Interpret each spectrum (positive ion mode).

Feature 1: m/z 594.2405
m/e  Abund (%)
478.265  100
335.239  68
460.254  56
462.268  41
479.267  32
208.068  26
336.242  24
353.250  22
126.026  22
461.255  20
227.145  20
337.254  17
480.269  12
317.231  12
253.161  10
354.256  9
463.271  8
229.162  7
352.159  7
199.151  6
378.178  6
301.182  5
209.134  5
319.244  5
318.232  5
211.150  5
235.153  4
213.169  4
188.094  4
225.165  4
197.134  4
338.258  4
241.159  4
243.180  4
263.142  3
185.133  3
C26H44NO10S2+; most likely C26H43NO10S2 as [M+H]+. No structure assigned. RT = 4.1 min.
Assigned peaks: 460.254 C23H40O7S+•; 353.250 C24H33O2+; 352.159 C18H26NO4S+; 337.254 C24H33O+; 335.239 C24H31O+; 319.244 C24H31+; 317.231 C21H33S+; 301.182 C19H25O3+; 253.161 C18H21O+; 235.153 C15H23S+; 227.145 C16H19O+; 225.165 C17H21+; 213.169 C13H25S+; 211.150 C16H19+; 209.134 C16H17+; 199.151 C12H23S+; 197.134 C15H17+; 188.094 C8H14NO4+
Structure candidates for C26H43NO10S2 [M+H]+, most likely first: 4% CC(CCC(=O)NCCS(=O)(=O)O)C1CCC2C3C(=O)CC4CC(OS(=O)(=O)O)CCC4(C)C3CC(O)C12C (in silico); 3% CC(CCC(=O)NCCS(=O)(=O)O)C1CCC2C3C(OS(=O)(=O)O)CC4CC(=O)CCC4(C)C3CC(O)C12C (in silico); 3% CC(CCC(=O)NCCS(=O)(=O)O)C1CCC2C3C(O)CC4CC(=O)CCC4(C)C3CC(OS(=O)(=O)O)C12C (in silico); 90% none of these

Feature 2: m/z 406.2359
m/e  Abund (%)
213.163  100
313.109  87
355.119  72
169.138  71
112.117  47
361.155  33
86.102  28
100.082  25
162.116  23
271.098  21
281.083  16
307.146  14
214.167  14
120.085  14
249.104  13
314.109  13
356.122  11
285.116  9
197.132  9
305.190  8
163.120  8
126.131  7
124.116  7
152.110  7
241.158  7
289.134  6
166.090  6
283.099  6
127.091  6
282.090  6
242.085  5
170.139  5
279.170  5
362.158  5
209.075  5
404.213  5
Ion formula probably C21H32N3O5+. A better scan would help confirm this. Some main peaks are unassigned, so the spectrum may be mixed. RT = 4.1 min

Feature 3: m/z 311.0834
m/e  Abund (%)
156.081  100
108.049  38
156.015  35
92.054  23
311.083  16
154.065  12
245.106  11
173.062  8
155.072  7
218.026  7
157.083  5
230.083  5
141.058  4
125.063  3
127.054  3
Likely Sulfadimethoxine, COc1cc(NS(=O)(=O)c2ccc(N)cc2)nc(OC)n1 (C12H14N4O4S, [M+H]+). RT = 4.2 min

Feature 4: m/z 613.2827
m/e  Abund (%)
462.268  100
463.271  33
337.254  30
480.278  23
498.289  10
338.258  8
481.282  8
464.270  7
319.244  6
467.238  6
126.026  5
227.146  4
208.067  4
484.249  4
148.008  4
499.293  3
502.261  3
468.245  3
Ion formula probably C26H49N2O10S2+. RT = 4.2 min.
Structure candidates for C26H45NO10S2 [M+NH4]+, most likely first: 42% 3-Sulfocholyltaurine, CC(CCC(=O)NCCS(=O)(=O)O)C1CCC2C3C(O)CC4CC(OS(=O)(=O)O)CCC4(C)C3CC(O)C12C; 6% CC(CCC(=O)NCCS(=O)(=O)O)C1CCC2C3C(OS(=O)(=O)O)CC4CC(O)CCC4(C)C3CC(O)C12C; 52% none of these

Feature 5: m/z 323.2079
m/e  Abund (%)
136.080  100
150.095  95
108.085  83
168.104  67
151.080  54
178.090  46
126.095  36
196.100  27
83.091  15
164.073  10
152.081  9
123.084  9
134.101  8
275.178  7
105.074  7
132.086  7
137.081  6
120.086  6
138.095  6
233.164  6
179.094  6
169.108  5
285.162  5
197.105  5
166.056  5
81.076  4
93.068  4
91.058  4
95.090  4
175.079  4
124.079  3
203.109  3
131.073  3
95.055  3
Ion formula probably C15H31O7+. This ion alone may not settle the call. Some main peaks are unassigned, so the spectrum may be mixed. RT = 4.2 min

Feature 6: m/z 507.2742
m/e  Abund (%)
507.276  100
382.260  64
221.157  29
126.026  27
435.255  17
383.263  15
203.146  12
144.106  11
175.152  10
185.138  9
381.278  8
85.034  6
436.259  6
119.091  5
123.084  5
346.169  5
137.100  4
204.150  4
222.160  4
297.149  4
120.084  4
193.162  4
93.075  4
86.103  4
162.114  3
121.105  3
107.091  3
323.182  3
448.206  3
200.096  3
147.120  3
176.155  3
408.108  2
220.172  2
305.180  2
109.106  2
Ion formula probably C23H43N2O8S+. RT = 4.2 min.
Assigned peaks: 507.276 precursor; 435.255 C20H39N2O6S+ (C3H4O2 lost); 382.260 C21H36NO5+; 381.278 C21H37N2O4+; 346.169 C16H28NO5S+; 323.182 C13H27N2O7+; 297.149 C11H25N2O5S+; 185.138 C11H21S+; 162.114 C7H16NO3+; 120.084 C5H14NS+

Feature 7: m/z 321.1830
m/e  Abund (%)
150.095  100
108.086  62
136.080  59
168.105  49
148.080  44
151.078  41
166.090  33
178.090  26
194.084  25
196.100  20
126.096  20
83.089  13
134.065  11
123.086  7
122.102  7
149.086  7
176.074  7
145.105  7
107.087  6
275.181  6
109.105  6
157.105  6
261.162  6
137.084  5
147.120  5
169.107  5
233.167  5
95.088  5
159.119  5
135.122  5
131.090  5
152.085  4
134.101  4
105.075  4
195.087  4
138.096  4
Ion formula probably C17H25N2O4+. This spectrum alone may not be enough to confirm it. Some main peaks are unassigned, so the spectrum may be mixed. RT = 4.2 min

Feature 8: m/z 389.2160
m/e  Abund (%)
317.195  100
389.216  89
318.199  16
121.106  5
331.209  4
Tentatively CCCCOCCOCCOCCOCCOCCOCCC(=O)O (C17H34O8, [M+Na]+). A better scan would help confirm this. RT = 4.2 min.
Assigned peaks: 389.216 precursor; 317.195 C14H30NaO6+ (C3H4O2 lost)
Structure candidates for C17H34O8 [M+Na]+, most likely first: 64% CCCCOCCOCCOCCOCCOCCOCCC(=O)O; 36% none of these

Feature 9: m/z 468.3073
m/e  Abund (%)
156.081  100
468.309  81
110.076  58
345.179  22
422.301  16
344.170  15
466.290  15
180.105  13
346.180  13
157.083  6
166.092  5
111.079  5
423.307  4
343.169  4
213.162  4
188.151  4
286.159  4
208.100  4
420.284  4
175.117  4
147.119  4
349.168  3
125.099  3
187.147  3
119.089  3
Ion formula probably C24H42N3O6+. A better scan would help confirm this. RT = 4.2 min

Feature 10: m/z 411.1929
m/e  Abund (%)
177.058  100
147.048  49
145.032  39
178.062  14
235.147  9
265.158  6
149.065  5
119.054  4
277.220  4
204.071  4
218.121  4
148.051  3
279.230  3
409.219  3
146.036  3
Ion formula C23H27N2O5+; adduct and structure open. A better scan would help confirm this. RT = 4.3 min

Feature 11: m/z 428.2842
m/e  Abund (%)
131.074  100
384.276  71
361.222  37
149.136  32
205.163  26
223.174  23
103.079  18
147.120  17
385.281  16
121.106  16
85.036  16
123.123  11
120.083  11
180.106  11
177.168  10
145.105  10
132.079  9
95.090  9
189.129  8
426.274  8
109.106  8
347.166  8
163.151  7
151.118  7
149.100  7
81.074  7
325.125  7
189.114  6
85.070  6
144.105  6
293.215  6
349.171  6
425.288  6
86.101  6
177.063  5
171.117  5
No formula scored well. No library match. RT = 4.3 min

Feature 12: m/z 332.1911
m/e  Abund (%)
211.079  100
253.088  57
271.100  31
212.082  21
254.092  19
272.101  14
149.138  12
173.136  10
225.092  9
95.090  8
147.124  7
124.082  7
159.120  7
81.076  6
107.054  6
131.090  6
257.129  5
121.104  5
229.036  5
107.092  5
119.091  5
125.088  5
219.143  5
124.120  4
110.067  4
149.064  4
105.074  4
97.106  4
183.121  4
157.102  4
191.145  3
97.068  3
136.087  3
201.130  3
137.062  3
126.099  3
Ion formula probably C16H30NO4S+. A better scan would help confirm this. Some main peaks are unassigned, so the spectrum may be mixed. RT = 4.4 min

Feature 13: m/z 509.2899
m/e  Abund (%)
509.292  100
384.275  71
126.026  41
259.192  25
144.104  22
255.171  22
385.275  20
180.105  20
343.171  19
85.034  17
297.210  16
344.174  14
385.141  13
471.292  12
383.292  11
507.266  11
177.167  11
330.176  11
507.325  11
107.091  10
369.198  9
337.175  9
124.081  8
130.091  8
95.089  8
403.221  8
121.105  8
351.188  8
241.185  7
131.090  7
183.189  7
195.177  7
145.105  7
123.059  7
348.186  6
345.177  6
C23H45N2O8S+; most likely C23H44N2O8S as [M+H]+. No structure assigned. A better scan would help confirm this. RT = 4.4 min.
Assigned peaks: 509.292 precursor; 403.221 C19H33NO8+•; 384.275 C21H38NO5+; 383.292 C21H39N2O4+; 369.198 C16H33O7S+; 351.188 C16H31O6S+; 348.186 C16H30NO5S+; 330.176 C16H28NO4S+; 297.210 C20H27NO+•; 259.192 C14H27O4+; 255.171 C13H23N2O3+; 241.185 C17H23N+•; 195.177 C13H23O+; 180.105 C7H18NO2S+; 131.090 C7H15S+; 126.026 C5H6N2S+•; 123.059 C3H11N2OS+
Structure candidates for C23H44N2O8S [M+H]+, most likely first: 18% C[N+](C)(C)CC(CC(=O)[O-])OC(=O)CCCCCCCCCCCCC(=O)NCCS(=O)(=O)O (in silico); 82% none of these

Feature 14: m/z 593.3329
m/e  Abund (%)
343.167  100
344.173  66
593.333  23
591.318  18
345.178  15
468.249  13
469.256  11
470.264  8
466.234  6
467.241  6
C33H45N4O6+; most likely C33H44N4O6 as [M+H]+. No structure assigned. RT = 4.4 min.
Assigned peaks: 593.333 precursor; 468.249 C26H34N3O5+; 466.234 C26H32N3O5+; 343.167 C19H23N2O4+
Structure candidates for C33H44N4O6 [M+H]+, most likely first: 12% CCC1=C(C)C(=O)NC1CC1=NC(=Cc2[nH]c(CC3NC(=O)C(CC)C3C)c(C)c2CCC(=O)O)C(CCC(=O)O)=C1C (in silico); 4% CCC=C(C)C(Cc1[nH]c(C=C2N=C(CC3NC(=O)C(C)=C3CC)C(C)=C2CCC(=O)O)c(CCC(=O)O)c1C)NC=O; 84% none of these

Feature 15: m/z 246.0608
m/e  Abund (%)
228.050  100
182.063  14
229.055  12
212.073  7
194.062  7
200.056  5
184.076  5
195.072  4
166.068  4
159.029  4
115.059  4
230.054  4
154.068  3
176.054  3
C13H12NO2S+; most likely C13H11NO2S as [M+H]+. No structure assigned. A better scan would help confirm this. RT = 4.4 min.
Assigned peaks: 228.050 C13H10NOS+ (H2O lost); 194.062 C13H8NO+ (H4OS lost); 184.076 C12H10NO+ (CH2OS lost)

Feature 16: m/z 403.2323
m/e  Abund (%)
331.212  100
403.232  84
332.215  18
C18H36NaO8+; most likely C18H36O8 as [M+Na]+. No structure assigned. RT = 4.4 min.
Structure candidates for C18H36O8 [M+Na]+, most likely first: 30% CC(O)COC(C)COC(C)COC(C)COC(C)COCCC(=O)O; 12% CCC(C)COCCOCCOCCOCCOCCOCCC(=O)O; 3% CC(O)COC(C)COC(C)COC(C)COC(C)COC(C)C(=O)O (in silico); 55% none of these

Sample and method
Sample origin: Mus musculus
Mass spectrometer: impact
Study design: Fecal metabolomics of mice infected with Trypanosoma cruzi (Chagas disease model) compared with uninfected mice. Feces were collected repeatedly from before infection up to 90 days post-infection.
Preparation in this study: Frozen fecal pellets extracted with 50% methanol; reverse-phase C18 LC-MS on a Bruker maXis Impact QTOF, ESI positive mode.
Sample metadata: extract: 50% methanol; latitude and longitude as deposited: 32.84 N, 117.26 W; health: Chagas disease (infected); infection phase: post; method: LC-MS C18 positive ESI, maXis Impact; treatment: Trypanosoma cruzi infection (CL+Luc); material: feces; time: day 64 post-infection
Accession: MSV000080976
